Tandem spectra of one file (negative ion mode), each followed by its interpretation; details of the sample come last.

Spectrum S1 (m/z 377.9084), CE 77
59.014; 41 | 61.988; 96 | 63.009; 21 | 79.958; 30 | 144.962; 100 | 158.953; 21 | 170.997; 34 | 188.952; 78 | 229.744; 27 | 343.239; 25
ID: Reads as inorganic or metal-containing ion. A better scan would help confirm this. Confidence 0.78. Elutes at 1.7 min.

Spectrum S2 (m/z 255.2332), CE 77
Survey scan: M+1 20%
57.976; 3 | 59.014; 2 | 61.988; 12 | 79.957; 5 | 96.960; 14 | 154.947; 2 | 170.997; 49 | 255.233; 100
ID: Ion formula probably C16H31O2-. Elutes at 1.7 min.

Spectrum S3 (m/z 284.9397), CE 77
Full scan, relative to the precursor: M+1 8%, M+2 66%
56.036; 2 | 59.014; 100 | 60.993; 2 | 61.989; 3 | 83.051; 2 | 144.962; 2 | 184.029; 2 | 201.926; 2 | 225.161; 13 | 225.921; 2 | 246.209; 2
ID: Reads as inorganic or metal-containing ion. A better scan would help confirm this. Confidence 0.78. Elutes at 1.7 min.

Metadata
Source: Mus musculus
MS platform: Thermo orbitrap exploris 240
Treatment: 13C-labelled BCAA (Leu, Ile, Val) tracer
Material: differentiated brown adipocytes
Genotype: MBC knockout
Time: 2 h
Sample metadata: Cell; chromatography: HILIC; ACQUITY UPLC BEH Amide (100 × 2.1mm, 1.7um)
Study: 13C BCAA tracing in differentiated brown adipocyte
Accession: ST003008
